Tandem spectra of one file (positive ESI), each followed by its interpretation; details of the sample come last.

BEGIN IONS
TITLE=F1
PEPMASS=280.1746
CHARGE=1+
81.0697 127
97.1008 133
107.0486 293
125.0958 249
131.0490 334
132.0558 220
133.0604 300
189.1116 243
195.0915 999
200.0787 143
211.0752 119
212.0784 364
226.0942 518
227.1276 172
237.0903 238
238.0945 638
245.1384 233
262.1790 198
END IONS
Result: Ion formula C12H26NO6+; adduct and structure open. A better scan would help confirm this. RT = 176 s

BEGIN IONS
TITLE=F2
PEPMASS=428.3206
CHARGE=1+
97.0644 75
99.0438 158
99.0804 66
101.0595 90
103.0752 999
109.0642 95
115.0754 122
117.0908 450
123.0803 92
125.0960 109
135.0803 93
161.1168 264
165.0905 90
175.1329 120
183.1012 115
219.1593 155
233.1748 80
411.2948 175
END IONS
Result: Best ion formula, uncertain: C20H46NO8+. RT = 224 s.
Peaks: 97.0644: C6H9O+; 99.0438: C5H7O2+; 99.0804: C6H11O+; 101.0595: C5H9O2+; 103.0752: C5H11O2+; 109.0642: C7H9O+; 115.0754: C6H11O2+; 117.0908: C6H13O2+; 123.0803: C8H11O+; 161.1168: C8H17O3+; 165.0905: C10H13O2+; 175.1329: C9H19O3+; 183.1012: C10H15O3+; 219.1593: C11H23O4+; 233.1748: C12H25O4+; 411.2948: C20H43O8+ (NH3 lost)

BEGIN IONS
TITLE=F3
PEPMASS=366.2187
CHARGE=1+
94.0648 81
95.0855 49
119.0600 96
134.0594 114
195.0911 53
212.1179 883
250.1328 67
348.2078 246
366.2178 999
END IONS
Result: Ion C22H28N3O2+, likely [M+H]+ of C22H27N3O2; structure open. Class: Benzene and substituted derivatives. RT = 274 s.
Peaks: 94.0648: C6H8N+; 95.0855: C7H11+; 119.0600: C7H7N2+; 134.0594: C8H8NO+; 195.0911: C13H11N2+; 212.1179: C13H14N3+; 250.1328: C16H16N3+; 348.2078: C22H26N3O+ (H2O lost); 366.2178: C22H28N3O2+ (precursor)

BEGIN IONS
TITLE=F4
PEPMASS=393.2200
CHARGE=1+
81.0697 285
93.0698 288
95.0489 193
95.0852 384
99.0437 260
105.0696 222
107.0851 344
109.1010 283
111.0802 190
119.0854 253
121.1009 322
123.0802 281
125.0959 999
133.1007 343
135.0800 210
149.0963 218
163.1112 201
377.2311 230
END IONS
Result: Small ions: 149.0963 C10H13O+, 133.1007 C10H13+, 123.0802 C8H11O+, 121.1009 C9H13+, 119.0854 C9H11+, 111.0802 C7H11O+, 109.1010 C8H13+, 107.0851 C8H11+, 105.0696 C8H9+, 99.0437 C5H7O2+, 95.0852 C7H11+, 95.0489 C6H7O+, 93.0698 C7H9+, 81.0697 C6H9+. RT = 296 s

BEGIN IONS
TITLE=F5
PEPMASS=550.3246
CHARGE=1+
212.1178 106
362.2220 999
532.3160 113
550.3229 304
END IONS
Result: Ranked ion formulas (unconfirmed): C32H44N3O5+ (score 0.13, explains 97%). RT = 311 s

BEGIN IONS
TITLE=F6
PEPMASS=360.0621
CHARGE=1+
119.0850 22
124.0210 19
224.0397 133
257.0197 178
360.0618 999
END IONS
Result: Best ion formula, uncertain: C20H14N3S2+. RT = 409 s.
Peaks: 124.0210: C6H6NS+; 224.0397: C13H8N2S+•; 257.0197: C13H9N2S2+; 360.0618: C20H14N3S2+ (precursor)

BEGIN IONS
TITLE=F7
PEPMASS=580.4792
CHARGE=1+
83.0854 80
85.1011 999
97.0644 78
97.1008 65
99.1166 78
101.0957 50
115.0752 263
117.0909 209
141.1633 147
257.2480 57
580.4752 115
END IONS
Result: Best ion formula, uncertain: C31H66NO8+. A better scan would help confirm this. RT = 487 s.
Peaks: 83.0854: C6H11+; 85.1011: C6H13+; 97.0644: C6H9O+; 97.1008: C7H13+; 99.1166: C7H15+; 101.0957: C6H13O+; 115.0752: C6H11O2+; 117.0909: C6H13O2+; 141.1633: C10H21+; 257.2480: C16H33O2+; 580.4752: C31H66NO8+ (precursor)

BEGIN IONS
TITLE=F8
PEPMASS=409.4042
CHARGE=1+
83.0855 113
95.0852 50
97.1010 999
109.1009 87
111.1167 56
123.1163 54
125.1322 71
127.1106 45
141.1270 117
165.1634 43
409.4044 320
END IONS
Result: Ranked ion formulas (unconfirmed): C27H53O2+ (score 0.70, explains 72%). Top candidate: [M+H]+ of C27H52O2. Under C27H53O2+: fragment formulas: 165.1634 C12H21+, 141.1270 C9H17O+, 127.1106 C8H15O+, 125.1322 C9H17+, 123.1163 C9H15+, 111.1167 C8H15+, 109.1009 C8H13+, 97.1010 C7H13+, 95.0852 C7H11+, 83.0855 C6H11+. RT = 496 s

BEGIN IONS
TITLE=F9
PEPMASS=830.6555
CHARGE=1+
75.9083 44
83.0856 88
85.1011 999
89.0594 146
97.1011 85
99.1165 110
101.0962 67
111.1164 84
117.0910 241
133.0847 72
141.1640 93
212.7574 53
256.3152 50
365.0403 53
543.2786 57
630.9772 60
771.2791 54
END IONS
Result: Ion C43H92NO13+, likely [M+NH4]+ of C43H88O13; structure open. Class: Organooxygen compounds. A better scan would help confirm this. RT = 496 s.
Peaks: 83.0856: C6H11+; 85.1011: C6H13+; 89.0594: C4H9O2+; 97.1011: C7H13+; 99.1165: C7H15+; 101.0962: C6H13O+; 111.1164: C8H15+; 117.0910: C6H13O2+; 141.1640: C10H21+

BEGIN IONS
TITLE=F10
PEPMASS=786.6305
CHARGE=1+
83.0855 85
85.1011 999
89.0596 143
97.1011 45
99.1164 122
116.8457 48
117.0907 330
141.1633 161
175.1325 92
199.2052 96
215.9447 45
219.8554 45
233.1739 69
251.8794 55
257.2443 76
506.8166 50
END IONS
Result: Best ion formula, uncertain: C41H88NO12+. A better scan would help confirm this. RT = 497 s.
Possible structures for C41H84O12 [M+NH4]+ (probability): CCCCCCCCCCCCOCCOCCOCCOCCOCCOCCOCCOCCOCCOCCOCCOCCCCCCC, p=0.24; CCCCCCCCCCCCCCCCOCCOCCOCCOCCOCCOCCOCCOCCOCCOCCOCCOC(C)C, p=0.06; none of these, p=0.70
Peaks: 83.0855: C6H11+; 85.1011: C6H13+; 97.1011: C7H13+; 99.1164: C7H15+; 117.0907: C6H13O2+; 141.1633: C10H21+; 175.1325: C9H19O3+; 199.2052: C13H27O+; 233.1739: C12H25O4+

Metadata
Source given for the study: Homo sapiens
MS platform: Q Exactive
Extract: ethanol
Material: surface swab
Setting: house
Data set: Homechem LCMS data
